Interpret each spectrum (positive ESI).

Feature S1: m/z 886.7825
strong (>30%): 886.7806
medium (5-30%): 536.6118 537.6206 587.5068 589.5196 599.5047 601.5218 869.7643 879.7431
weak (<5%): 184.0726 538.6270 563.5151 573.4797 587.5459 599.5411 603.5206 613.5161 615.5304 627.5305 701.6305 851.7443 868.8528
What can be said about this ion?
Composition C56H104NO6+; not identified further. Class: Glycerolipids. A better scan would help confirm this. RT = 622 s.
Peak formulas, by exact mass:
886.7806: precursor
869.7643: C56H101O6+
851.7443: C56H99O5+
613.5161: C40H69O4+
601.5218: C39H69O4+
599.5411: C40H71O3+
599.5047: C39H67O4+
589.5196: C38H69O4+
587.5068: C38H67O4+
536.6118: C37H78N+

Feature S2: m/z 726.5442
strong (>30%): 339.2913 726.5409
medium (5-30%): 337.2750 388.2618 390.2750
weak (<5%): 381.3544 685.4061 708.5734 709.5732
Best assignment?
Tentative composition C41H77NO7P+. Class: Glycerophospholipids. A better scan would help confirm this. RT = 629 s.
Peak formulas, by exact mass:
726.5409: precursor
390.2750: C20H41NO4P+
381.3544: C28H45+
339.2913: C21H39O3+
337.2750: C21H37O3+

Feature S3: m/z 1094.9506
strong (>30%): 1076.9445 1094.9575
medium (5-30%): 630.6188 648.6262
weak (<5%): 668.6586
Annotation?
[M+H]+ of C66H127NO10; a weak lead is CCCCCCCCCCCCCC=CC(O)C(COC1OC(CO)C(O)C(O)C1OC(=O)CCCCCCCCCCCCC)NC(=O)C(O)CCCCCCCCCCCCCCCCCCCCCCCCCC or something close to it. Class: Sphingolipids. RT = 612 s.
Peak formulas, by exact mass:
1094.9575: precursor
1076.9445: C66H126NO9+
668.6586: C42H86NO4+
648.6262: C42H82NO3+
630.6188: C42H80NO2+

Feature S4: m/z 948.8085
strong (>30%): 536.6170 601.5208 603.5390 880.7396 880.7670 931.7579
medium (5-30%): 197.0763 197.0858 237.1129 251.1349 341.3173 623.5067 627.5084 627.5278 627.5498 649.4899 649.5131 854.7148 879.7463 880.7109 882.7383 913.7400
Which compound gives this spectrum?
Tentative composition C61H106NO6+. Class: Glycerolipids. A better scan would help confirm this. RT = 622 s.
Peak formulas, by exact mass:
882.7383: C59H96NO4+
880.7396: C56H98NO6+
879.7463: C57H99O6+
854.7148: C58H94O4+•
627.5498: C45H71O+
623.5067: C41H67O4+
601.5208: C39H69O4+
536.6170: C37H78N+
237.1129: C13H17O4+

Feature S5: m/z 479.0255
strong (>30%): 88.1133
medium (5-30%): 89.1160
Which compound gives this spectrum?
Ranked ion formulas (unconfirmed): C15H17N2O12P2+ 0.12. Low-mass fragments fit 88.1133 C5H14N+. RT = 572 s

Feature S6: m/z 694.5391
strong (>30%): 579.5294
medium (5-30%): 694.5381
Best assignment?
Composition C37H77NO8P+; not identified further. This ion alone may not settle the call. RT = 706 s

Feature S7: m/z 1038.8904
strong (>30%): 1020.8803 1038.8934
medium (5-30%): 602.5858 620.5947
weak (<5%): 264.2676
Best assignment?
C62H120NO10+; most likely C62H119NO10 as [M+H]+. No structure assigned. Class: Sphingolipids. RT = 586 s.
Possible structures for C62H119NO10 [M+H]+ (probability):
CCCCCCCCCCCCCC=CC(O)C(COC1OC(CO)C(O)C(O)C1OC(=O)CCCCCCCCCCCCCCC)NC(=O)C(O)CCCCCCCCCCCCCCCCCCCC 30%
CCCCCCCCCCCC=CC(O)C(COC1OC(CO)C(O)C(O)C1OC(=O)CCCCCCCCCCCCCCC)NC(=O)C(O)CCCCCCCCCCCCCCCCCCCCCC 6%
none of these 64%
Peak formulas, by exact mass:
1038.8934: precursor
1020.8803: C62H118NO9+
620.5947: C40H78NO3+
602.5858: C40H76NO2+
264.2676: C18H34N+

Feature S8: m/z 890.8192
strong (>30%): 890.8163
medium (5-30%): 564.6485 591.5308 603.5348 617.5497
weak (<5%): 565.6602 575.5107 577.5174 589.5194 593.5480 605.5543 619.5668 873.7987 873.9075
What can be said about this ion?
Composition C56H108NO6+; not identified further. RT = 644 s.
Peak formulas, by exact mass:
890.8163: precursor
619.5668: C40H75O4+
617.5497: C40H73O4+
605.5543: C39H73O4+
603.5348: C39H71O4+
593.5480: C38H73O4+
589.5194: C38H69O4+
577.5174: C37H69O4+
564.6485: C39H82N+

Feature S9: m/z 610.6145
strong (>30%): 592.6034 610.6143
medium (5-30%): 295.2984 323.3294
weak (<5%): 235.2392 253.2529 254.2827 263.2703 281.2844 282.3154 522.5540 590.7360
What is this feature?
Tentative composition C39H80NO3+. RT = 590 s.
Peak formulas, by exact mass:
610.6143: precursor
592.6034: C39H78NO2+
323.3294: C22H43O+
295.2984: C20H39O+
282.3154: C19H40N+
281.2844: C19H37O+
254.2827: C17H36N+
253.2529: C17H33O+

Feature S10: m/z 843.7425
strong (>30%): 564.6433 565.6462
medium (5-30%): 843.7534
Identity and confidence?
Composition C52H100NaO6+; not identified further. This ion alone may not settle the call. RT = 642 s

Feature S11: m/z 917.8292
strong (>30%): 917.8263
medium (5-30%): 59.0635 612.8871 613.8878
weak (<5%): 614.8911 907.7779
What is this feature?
Tentative composition C57H109N2O6+. This ion alone may not settle the call. RT = 637 s

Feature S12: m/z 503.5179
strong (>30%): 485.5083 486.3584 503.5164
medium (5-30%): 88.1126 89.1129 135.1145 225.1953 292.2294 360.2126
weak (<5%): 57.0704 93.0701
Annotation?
Tentative composition C35H67O+. A better scan would help confirm this. RT = 578 s

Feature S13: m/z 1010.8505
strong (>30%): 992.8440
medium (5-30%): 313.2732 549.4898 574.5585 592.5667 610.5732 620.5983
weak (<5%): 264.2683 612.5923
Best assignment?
Tentative composition C60H114NO10+. The selected precursor is its M+2 isotope peak. RT = 564 s

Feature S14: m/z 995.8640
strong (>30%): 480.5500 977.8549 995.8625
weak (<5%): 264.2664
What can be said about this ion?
Tentative composition C64H115O7+. RT = 571 s

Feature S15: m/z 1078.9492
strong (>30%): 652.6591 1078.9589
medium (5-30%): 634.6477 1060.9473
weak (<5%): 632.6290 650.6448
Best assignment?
Likely the lipid HexCer 60:3;O3 (C66H125NO9, [M+H]+). The selected precursor is its M+2 isotope peak. RT = 612 s

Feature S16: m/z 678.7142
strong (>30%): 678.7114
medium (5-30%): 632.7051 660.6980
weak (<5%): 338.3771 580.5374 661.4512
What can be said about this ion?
Tentative composition C45H92NO2+. RT = 638 s.
Possible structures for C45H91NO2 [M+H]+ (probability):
2-[di(henicosyl)amino]propanoic acid, CCCCCCCCCCCCCCCCCCCCCN(CCCCCCCCCCCCCCCCCCCCC)C(C)C(=O)O 7%
2-[di(icosyl)amino]pentanoic acid, CCCCCCCCCCCCCCCCCCCCN(CCCCCCCCCCCCCCCCCCCC)C(CCC)C(=O)O 4%
none of these 89%
Peak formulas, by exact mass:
678.7114: precursor
660.6980: C45H90NO+
632.7051: C44H90N+
338.3771: C23H48N+

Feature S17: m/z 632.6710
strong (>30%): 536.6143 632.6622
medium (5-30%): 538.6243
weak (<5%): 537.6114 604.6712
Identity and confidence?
Ranked ion formulas (unconfirmed): C43H86NO+ 0.17. RT = 621 s

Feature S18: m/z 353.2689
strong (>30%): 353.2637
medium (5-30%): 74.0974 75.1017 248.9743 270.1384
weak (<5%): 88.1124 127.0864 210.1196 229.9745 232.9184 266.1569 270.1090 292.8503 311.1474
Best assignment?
Low-mass fragments fit 88.1124 C5H14N+, 74.0974 C4H12N+. RT = 684 s

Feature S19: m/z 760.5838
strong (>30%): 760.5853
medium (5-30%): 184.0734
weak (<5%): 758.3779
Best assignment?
Tentative composition C42H83NO8P+. A better scan would help confirm this. RT = 698 s.
Peak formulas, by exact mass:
760.5853: precursor
184.0734: C5H15NO4P+

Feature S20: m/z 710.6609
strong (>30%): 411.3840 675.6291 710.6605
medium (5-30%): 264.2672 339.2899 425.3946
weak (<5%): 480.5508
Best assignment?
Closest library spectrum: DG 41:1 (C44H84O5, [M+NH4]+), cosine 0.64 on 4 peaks; too weak to name it. Ranked ion formulas (unconfirmed): C44H88NO5+ 0.31. RT = 570 s

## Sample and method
Source: Mus musculus
This injection: material: sciatic nerve; strain: C57BL/6; time: 24 weeks of age; treatment: high-fat diet, diet reversed to control
Data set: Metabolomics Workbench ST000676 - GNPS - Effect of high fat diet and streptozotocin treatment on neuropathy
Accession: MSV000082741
